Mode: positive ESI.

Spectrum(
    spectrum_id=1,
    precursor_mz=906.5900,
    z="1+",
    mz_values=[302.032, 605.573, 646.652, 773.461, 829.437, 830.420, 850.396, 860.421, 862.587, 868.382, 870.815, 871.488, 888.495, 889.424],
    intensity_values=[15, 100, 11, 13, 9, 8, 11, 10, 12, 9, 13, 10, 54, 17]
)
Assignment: Tentative composition C47H87NO13P+. What was isolated is the M+2 isotope of that ion. RT = 11.2 min

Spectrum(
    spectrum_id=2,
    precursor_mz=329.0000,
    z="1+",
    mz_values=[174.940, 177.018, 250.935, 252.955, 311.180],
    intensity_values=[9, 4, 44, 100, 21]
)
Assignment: Composition C10H14KN2O4S2+; not identified further. A better scan would help confirm this. Some main peaks are unassigned, so the spectrum may be mixed. RT = 3.8 min

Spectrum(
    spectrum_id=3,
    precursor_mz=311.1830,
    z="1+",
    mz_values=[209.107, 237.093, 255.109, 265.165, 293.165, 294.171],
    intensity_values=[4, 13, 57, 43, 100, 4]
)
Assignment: Tentative composition C17H27O5+. A better scan would help confirm this. Some main peaks are unassigned, so the spectrum may be mixed. RT = 10.0 min

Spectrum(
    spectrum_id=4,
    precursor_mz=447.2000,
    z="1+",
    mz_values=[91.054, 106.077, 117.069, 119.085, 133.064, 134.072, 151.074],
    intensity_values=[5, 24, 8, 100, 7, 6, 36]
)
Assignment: C24H31O8+; most likely C24H30O8 as [M+H]+. No structure assigned. RT = 8.9 min.
Structure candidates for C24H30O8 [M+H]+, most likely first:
- COc1ccc(C2OC3COC(c4ccc(C)c(C)c4)OC3C(C(O)CO)O2)cc1OC: 0.13
- COc1ccc(C2OCC3OC(c4ccc(C)c(C)c4)OC(C(O)CO)C3O2)cc1OC: 0.09
- not listed: 0.78
Fragment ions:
- 91.054 = C7H7+
- 106.077 = C8H10+•
- 117.069 = C9H9+
- 119.085 = C9H11+
- 133.064 = C9H9O+
- 151.074 = C9H11O2+

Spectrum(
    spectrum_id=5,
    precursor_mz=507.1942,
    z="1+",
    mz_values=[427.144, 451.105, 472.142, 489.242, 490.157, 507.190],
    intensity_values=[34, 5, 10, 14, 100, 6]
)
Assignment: Candidate ion formulas, none certain: C25H35N2O5S2+ (score 0.15, explains 51%). RT = 9.0 min

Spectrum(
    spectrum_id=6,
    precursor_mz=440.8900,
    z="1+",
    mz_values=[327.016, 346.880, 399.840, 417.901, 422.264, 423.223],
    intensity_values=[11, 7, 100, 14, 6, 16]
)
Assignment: Likely inorganic or metal-containing ion. A better scan would help confirm this. RT = 6.1 min

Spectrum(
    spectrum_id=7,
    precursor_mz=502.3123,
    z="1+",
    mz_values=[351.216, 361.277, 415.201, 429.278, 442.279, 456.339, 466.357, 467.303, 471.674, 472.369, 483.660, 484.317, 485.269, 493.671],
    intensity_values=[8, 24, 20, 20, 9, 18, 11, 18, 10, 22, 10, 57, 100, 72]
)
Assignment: Tentative composition C29H44NO6+. A better scan would help confirm this. Some main peaks are unassigned, so the spectrum may be mixed. RT = 12.0 min

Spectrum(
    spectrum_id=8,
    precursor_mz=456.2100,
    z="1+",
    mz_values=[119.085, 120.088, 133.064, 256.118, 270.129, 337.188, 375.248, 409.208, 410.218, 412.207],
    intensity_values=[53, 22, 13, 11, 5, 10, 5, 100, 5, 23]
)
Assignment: Low-mass fragments fit 119.085 C9H11+. Candidate ion formulas, none certain: C24H30N3O6+ (score 0.09, explains 81%). RT = 12.4 min

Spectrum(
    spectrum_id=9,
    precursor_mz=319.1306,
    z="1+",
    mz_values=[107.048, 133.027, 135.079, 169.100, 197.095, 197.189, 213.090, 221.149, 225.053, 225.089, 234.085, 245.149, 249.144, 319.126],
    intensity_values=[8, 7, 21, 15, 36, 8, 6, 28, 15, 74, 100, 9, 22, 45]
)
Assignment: C21H19O3+; most likely C21H18O3 as [M+H]+. No structure assigned. RT = 9.8 min.
Fragment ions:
- 107.048 = C7H7O+
- 133.027 = C8H5O2+ loss of C13H14O
- 135.079 = C9H11O+ loss of C12H8O2
- 169.100 = C13H13+ loss of C8H6O3
- 197.095 = C14H13O+ loss of C7H6O2
- 213.090 = C14H13O2+ loss of C7H6O
- 225.053 = C14H9O3+ loss of C7H10
- 225.089 = C15H13O2+ loss of C6H6O

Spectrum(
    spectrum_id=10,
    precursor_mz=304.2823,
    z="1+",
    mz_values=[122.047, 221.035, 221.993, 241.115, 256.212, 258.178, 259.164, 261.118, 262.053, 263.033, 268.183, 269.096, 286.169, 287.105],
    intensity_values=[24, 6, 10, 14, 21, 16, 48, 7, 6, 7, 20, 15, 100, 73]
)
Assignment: Composition C17H38NO3+; not identified further. A better scan would help confirm this. Some main peaks are unassigned, so the spectrum may be mixed. RT = 8.4 min

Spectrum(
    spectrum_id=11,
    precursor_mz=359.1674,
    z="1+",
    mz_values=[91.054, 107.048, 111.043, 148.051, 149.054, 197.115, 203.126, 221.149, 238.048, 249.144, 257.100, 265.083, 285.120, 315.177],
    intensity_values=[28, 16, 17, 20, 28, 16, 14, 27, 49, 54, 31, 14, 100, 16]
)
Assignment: Losses from the precursor: CO2 to 315.177, C6H10O5 to 197.115. Low-mass fragments fit 111.043 C6H7O2+, 107.048 C7H7O+, 91.054 C7H7+. Possible markers: 91.054 (benzyl or tropylium). RT = 9.7 min

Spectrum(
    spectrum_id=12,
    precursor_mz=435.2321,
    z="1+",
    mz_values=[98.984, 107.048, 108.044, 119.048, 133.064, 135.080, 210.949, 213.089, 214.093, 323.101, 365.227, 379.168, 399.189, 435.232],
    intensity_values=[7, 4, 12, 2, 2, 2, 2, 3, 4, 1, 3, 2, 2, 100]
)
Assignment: Low-mass fragments fit 135.080 C9H11O+, 108.044 C6H6NO+, 107.048 C7H7O+. RT = 9.8 min

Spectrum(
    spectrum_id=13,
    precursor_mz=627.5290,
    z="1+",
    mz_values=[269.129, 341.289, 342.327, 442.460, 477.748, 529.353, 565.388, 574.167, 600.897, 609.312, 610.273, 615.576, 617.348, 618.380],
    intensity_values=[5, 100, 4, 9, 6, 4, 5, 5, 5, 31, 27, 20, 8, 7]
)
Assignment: Tentative composition C41H71O4+. Some main peaks are unassigned, so the spectrum may be mixed. RT = 1.9 min

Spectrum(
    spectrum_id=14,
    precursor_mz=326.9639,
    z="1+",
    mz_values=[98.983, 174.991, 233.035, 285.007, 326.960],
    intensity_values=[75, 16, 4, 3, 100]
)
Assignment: Candidate ion formulas, none certain: C8H9O10P2+ (score 0.10, explains 41%). RT = 0.9 min

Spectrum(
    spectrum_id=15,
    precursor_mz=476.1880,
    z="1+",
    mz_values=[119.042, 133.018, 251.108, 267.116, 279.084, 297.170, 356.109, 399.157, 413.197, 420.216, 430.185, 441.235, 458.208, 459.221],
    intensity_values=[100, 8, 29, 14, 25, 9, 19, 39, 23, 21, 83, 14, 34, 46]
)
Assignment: Tentative composition C24H30NO9+. Some main peaks are unassigned, so the spectrum may be mixed. RT = 9.7 min

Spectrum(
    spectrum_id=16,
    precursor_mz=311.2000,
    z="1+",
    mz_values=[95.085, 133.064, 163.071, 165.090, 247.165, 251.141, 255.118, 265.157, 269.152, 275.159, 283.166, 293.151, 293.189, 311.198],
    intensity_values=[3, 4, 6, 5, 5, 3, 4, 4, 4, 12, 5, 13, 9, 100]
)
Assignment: Tentative composition C21H27O2+. RT = 12.3 min.
Fragment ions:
- 95.085 = C7H11+
- 133.064 = C9H9O+ loss of C12H18O
- 165.090 = C10H13O2+ loss of C11H14
- 251.141 = C18H19O+ loss of C3H8O
- 265.157 = C19H21O+ loss of C2H6O
- 269.152 = C18H21O2+ loss of C3H6
- 293.189 = C21H25O+ loss of H2O
- 311.198 = C21H27O2+ precursor

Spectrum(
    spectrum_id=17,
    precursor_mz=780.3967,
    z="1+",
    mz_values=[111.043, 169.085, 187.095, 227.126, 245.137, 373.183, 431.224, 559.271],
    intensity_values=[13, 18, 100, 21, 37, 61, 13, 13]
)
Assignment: C36H62NO17+; most likely C36H58O17 as [M+NH4]+. No structure assigned. RT = 9.0 min.
Fragment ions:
- 111.043 = C6H7O2+
- 169.085 = C9H13O3+
- 187.095 = C9H15O4+
- 227.126 = C12H19O4+
- 245.137 = C12H21O5+
- 373.183 = C18H29O8+
- 431.224 = C21H35O9+
- 559.271 = C27H43O12+

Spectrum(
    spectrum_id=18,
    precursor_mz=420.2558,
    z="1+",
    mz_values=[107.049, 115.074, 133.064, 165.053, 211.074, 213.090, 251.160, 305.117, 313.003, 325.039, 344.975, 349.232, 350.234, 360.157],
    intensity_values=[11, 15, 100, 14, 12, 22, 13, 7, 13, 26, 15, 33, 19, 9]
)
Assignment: Low-mass fragments fit 115.074 C6H11O2+. RT = 9.3 min

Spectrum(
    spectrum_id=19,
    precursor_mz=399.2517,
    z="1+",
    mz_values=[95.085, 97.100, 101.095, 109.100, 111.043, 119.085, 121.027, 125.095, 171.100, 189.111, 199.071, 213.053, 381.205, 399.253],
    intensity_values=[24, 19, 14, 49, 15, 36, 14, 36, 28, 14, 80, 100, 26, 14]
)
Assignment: Low-mass fragments fit 171.100 C9H15O3+, 125.095 C8H13O+, 119.085 C9H11+, 111.043 C6H7O2+, 109.100 C8H13+, 101.095 C6H13O+, 97.100 C7H13+, 95.085 C7H11+. RT = 0.5 min

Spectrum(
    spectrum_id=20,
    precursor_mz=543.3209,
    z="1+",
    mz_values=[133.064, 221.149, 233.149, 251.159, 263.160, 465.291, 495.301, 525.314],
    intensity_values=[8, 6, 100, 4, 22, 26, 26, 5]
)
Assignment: Candidate ion formulas, none certain: C25H48N2NaO9+ (score 0.11, explains 93%). RT = 12.7 min

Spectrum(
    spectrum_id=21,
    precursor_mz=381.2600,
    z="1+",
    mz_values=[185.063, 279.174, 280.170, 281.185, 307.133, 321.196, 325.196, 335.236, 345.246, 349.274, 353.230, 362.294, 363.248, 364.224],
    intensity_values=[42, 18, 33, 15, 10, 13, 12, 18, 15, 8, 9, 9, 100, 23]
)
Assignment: Tentative composition C22H37O5+. RT = 12.1 min

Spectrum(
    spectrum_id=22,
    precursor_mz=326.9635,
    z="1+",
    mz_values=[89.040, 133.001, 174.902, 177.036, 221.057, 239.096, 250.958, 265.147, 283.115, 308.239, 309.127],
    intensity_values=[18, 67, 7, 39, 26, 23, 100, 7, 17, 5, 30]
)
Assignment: Candidate ion formulas, none certain: C10H9FKN2O3S2+ (score 0.56, explains 46%). The first would be C10H9FN2O3S2 as [M+K]+. Under C10H9FKN2O3S2+: main product ions: 177.036 C10H9OS+, 89.040 C4H6FO+. RT = 4.1 min

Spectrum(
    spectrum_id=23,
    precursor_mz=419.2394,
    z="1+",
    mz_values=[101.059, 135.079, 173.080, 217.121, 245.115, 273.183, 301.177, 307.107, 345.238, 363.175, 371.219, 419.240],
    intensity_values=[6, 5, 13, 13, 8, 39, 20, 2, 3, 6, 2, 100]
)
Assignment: Losses from the precursor: C6H10O4 to 273.183. Candidate ion formulas, none certain: C24H35O6+ (score 0.67, explains 80%). Under C24H35O6+: peaks explained: 371.219 C23H31O4+, 301.177 C19H25O3+, 273.183 C18H25O2+, 245.115 C15H17O3+, 217.121 C14H17O2+, 173.080 C8H13O4+, 135.079 C9H11O+, 101.059 C5H9O2+. RT = 12.3 min

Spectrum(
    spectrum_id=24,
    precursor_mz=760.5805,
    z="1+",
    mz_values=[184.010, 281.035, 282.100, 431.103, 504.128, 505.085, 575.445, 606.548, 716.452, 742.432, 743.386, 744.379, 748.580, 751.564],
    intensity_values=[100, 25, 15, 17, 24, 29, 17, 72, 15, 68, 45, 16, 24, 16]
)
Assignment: Tentative composition C42H83NO8P+. Some main peaks are unassigned, so the spectrum may be mixed. RT = 0.8 min

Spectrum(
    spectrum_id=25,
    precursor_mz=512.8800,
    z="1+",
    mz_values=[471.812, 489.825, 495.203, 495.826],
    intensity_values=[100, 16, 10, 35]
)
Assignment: Likely inorganic or metal-containing ion. RT = 5.4 min

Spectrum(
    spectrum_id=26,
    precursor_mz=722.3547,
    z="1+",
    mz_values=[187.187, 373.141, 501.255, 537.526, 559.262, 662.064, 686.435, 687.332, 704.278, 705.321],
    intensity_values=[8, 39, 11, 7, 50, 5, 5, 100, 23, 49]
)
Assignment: Tentative composition C33H56NO16+. A better scan would help confirm this. RT = 8.7 min

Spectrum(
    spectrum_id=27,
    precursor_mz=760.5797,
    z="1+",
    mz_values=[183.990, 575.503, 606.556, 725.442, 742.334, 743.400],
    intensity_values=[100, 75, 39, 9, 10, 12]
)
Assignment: Tentative composition C42H83NO8P+. RT = 9.8 min.
Fragment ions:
- 183.990 = C7H5O4P+•
- 575.503 = C40H65NO+•
- 606.556 = C35H77NO4P+ loss of C7H6O4

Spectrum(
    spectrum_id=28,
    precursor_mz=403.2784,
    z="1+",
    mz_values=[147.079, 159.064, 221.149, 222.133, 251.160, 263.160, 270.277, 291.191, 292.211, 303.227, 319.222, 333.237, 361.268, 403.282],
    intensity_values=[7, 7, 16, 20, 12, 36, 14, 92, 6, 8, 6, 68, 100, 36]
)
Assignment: Losses from the precursor: C2H2O to 361.268. Low-mass fragments fit 159.064 C7H11O4+. RT = 12.9 min

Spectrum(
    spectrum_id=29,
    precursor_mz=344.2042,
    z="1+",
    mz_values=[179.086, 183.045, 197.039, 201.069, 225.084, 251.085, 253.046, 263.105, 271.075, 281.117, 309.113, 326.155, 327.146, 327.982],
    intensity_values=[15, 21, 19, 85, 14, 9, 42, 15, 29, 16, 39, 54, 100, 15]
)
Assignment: Tentative composition C17H30NO6+. A better scan would help confirm this. Some main peaks are unassigned, so the spectrum may be mixed. RT = 9.3 min

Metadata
Species: Homo sapiens
Mass spectrometer: LTQ Orbitrap Velos
Preparation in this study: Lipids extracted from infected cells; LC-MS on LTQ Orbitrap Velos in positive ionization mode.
Material: cells
Method: lipidomics, positive ionization, LTQ Orbitrap Velos
Time: 0 h post-infection
Strain: 2B4
Dose: MOI 5
Treatment: mock infection
Dataset: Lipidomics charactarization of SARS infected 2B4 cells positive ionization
Tags: proteomics
MassIVE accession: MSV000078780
